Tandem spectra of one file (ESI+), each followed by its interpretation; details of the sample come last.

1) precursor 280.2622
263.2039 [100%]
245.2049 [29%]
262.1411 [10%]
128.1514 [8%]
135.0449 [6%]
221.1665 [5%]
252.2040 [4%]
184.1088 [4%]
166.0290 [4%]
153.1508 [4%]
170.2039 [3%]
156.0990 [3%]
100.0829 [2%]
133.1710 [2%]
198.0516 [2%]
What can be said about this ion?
The ion is C18H34NO+. This scan alone may not settle the call. Some main peaks are unassigned, so the spectrum may be mixed. Retention 85.8 min.

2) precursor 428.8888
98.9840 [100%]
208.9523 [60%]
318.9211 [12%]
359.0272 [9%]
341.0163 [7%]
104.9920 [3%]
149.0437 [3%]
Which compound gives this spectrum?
Likely Tris(1,3-dichloro-2-propyl) phosphate, O=P(OC(CCl)CCl)(OC(CCl)CCl)OC(CCl)CCl or a close isomer (C9H15Cl6O4P, [M+H]+). Class: Organic phosphoric acids and derivatives. Confidence 0.77. Retention 86.0 min.
Candidates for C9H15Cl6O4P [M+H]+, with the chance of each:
  Tris(1,3-dichloro-2-propyl) phosphate, O=P(OC(CCl)CCl)(OC(CCl)CCl)OC(CCl)CCl (0.49)
  other (0.51)
Peaks:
  208.9523 = C3H8Cl2O4P+

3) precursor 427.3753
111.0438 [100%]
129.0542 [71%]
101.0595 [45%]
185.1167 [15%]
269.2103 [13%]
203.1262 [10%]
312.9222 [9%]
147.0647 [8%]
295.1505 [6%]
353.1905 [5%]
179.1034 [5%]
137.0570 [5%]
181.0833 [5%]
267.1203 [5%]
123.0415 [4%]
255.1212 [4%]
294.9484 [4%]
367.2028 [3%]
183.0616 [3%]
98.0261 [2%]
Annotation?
Likely formula C26H50O4 ([M+H]+, ion C26H51O4+). Class: Fatty Acyls. Confidence 0.96. Retention 86.2 min.
Candidates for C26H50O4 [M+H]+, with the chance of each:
  bis(8-methylnonyl) hexanedioate, CC(C)CCCCCCCOC(=O)CCCCC(=O)OCCCCCCCC(C)C (0.21)
  didecyl hexanedioate, CCCCCCCCCCOC(=O)CCCCC(=O)OCCCCCCCCCC (0.08)
  bis(5-methyl-2-propan-2-ylhexyl) hexanedioate, CC(C)CCC(COC(=O)CCCCC(=O)OCC(CCC(C)C)C(C)C)C(C)C (0.03)
  other (0.68)
Peaks:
  101.0595 = C5H9O2+
  111.0438 = C6H7O2+
  129.0542 = C6H9O3+
  147.0647 = C6H11O4+
  185.1167 = C10H17O3+
  269.2103 = C16H29O3+

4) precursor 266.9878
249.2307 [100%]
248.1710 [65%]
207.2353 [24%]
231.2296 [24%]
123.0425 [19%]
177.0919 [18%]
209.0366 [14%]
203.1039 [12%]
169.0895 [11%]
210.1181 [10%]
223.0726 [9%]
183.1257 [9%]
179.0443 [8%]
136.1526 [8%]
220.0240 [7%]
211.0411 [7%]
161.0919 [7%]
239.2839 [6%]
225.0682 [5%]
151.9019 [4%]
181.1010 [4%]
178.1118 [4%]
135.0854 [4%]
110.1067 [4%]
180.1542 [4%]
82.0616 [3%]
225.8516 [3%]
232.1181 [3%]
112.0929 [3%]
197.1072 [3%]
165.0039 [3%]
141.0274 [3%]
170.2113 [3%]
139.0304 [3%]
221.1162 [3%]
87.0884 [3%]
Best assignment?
Reads as inorganic or metal-containing ion. This scan alone may not settle the call. Confidence 0.78. Retention 86.3 min.

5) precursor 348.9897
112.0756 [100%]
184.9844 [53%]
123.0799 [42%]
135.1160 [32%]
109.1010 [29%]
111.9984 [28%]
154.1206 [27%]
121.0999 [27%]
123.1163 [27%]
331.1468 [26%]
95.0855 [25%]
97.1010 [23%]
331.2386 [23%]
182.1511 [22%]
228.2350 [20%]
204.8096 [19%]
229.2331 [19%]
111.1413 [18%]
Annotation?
Low-mass fragments fit 135.1160 C10H15+, 123.1163 C9H15+, 123.0799 C8H11O+, 112.0756 C6H10NO+, 109.1010 C8H13+, 97.1010 C7H13+, 95.0855 C7H11+. Formula: undetermined. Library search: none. Retention 86.4 min.

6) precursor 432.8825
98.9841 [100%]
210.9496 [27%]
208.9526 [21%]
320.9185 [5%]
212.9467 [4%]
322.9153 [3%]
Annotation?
Reads as inorganic or metal-containing ion. Confidence 0.80. Retention 86.5 min.

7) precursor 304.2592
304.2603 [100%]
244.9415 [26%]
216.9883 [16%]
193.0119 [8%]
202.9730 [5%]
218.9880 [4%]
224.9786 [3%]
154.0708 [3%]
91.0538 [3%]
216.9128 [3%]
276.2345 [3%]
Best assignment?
The ion is C18H35NNaO+. Another ion of the same compound would help confirm this. Retention 86.6 min.

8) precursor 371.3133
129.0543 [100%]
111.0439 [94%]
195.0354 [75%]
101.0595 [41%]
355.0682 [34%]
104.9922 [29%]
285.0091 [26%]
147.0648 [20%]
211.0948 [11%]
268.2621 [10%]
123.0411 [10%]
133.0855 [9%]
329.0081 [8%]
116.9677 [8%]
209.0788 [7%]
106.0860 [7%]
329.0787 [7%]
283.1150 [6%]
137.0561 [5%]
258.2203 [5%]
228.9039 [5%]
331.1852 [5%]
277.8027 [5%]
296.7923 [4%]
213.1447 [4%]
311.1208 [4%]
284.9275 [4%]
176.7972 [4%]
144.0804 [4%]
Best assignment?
Likely formula C22H42O4 ([M+H]+, ion C22H43O4+). Class: Fatty Acyls. Confidence 0.96. Retention 86.6 min.
Candidates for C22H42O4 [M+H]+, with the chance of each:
  Di(2-ethylhexyl) adipate, CCCCC(CC)COC(=O)CCCCC(=O)OCC(CC)CCCC (0.30)
  Dioctyl adipate, CCCCCCCCOC(=O)CCCCC(=O)OCCCCCCCC (0.08)
  6-hexadecoxy-6-oxohexanoic acid, CCCCCCCCCCCCCCCCOC(=O)CCCCC(=O)O (0.03)
  other (0.59)
Peaks:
  101.0595 = C5H9O2+
  111.0439 = C6H7O2+
  129.0543 = C6H9O3+
  147.0648 = C6H11O4+

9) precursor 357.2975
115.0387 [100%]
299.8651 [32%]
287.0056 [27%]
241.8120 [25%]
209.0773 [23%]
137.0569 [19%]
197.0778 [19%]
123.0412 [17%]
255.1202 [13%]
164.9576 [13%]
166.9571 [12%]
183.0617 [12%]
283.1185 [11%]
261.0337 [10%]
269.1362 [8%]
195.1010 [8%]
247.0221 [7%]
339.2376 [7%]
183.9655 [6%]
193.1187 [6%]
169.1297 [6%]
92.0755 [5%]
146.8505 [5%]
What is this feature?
Likely formula C21H40O4 ([M+H]+, ion C21H41O4+). Retention 86.7 min.

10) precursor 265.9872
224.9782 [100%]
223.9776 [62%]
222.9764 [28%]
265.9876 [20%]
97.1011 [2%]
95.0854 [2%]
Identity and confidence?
Reads as inorganic or metal-containing ion. Confidence 0.80. Retention 86.7 min.

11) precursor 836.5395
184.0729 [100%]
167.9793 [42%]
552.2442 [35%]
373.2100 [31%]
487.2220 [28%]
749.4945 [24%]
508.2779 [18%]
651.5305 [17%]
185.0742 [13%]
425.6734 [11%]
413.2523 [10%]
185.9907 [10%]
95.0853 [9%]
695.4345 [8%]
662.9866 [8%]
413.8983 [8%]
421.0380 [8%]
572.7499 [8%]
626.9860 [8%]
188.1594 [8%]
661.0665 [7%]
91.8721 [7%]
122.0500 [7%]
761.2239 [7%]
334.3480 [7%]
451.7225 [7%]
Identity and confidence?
Best ion formula, uncertain: C46H79NO10P+. Retention 86.7 min.

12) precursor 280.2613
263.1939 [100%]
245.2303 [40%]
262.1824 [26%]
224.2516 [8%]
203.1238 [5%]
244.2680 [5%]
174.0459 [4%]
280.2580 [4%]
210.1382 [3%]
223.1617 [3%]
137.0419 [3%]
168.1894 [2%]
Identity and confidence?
The ion is C18H34NO+. This scan alone may not settle the call. Some main peaks are unassigned, so the spectrum may be mixed. Retention 86.9 min.

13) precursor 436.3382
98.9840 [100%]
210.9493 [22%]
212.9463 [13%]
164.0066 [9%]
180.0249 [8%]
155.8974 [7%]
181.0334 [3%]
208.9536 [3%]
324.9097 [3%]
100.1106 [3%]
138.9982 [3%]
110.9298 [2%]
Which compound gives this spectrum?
Best ion formula, uncertain: C26H46NO4+. This scan alone may not settle the call. Some main peaks are unassigned, so the spectrum may be mixed. Retention 87.0 min.

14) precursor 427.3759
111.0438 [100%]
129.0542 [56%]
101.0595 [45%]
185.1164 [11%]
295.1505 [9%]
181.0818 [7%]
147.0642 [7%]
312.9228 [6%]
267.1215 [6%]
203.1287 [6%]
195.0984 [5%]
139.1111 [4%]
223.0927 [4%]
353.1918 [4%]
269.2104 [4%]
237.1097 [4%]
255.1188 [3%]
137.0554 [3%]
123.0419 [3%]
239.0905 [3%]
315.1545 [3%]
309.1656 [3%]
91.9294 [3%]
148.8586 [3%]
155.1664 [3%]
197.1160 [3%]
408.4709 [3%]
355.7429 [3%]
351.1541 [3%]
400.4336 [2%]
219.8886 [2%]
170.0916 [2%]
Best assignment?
Likely formula C26H50O4 ([M+H]+, ion C26H51O4+). Class: Fatty Acyls. Confidence 0.99. Retention 87.3 min.
Candidates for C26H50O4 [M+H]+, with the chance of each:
  bis(8-methylnonyl) hexanedioate, CC(C)CCCCCCCOC(=O)CCCCC(=O)OCCCCCCCC(C)C (0.09)
  didecyl hexanedioate, CCCCCCCCCCOC(=O)CCCCC(=O)OCCCCCCCCCC (0.06)
  other (0.85)
Peaks:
  101.0595 = C5H9O2+
  111.0438 = C6H7O2+
  129.0542 = C6H9O3+
  139.1111 = C9H15O+
  147.0642 = C6H11O4+
  185.1164 = C10H17O3+

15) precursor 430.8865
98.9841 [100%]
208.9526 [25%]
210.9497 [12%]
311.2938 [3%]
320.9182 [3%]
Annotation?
Reads as inorganic or metal-containing ion. Confidence 0.80. Retention 87.3 min.

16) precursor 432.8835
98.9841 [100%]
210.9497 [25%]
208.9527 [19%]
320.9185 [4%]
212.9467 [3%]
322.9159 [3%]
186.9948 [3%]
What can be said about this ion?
Reads as inorganic or metal-containing ion. Confidence 0.80. Retention 87.6 min.

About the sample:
Organism or sample type: Mus musculus
MS platform: LTQ Orbitrap Velos
Study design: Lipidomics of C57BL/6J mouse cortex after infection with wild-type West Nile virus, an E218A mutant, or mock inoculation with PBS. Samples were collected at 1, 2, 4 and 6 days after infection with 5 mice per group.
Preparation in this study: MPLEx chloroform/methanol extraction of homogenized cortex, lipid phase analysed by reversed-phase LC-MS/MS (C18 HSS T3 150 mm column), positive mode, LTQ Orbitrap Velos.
Treatment: West Nile virus E218A mutant
Method: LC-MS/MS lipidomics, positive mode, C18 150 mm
Time: 6 days
Strain: C57BL/6J
Material: brain cortex
Extract: MPLEx chloroform/methanol, lipid phase
Project: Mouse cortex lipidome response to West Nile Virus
Tags: omics, lipidomics, WNV
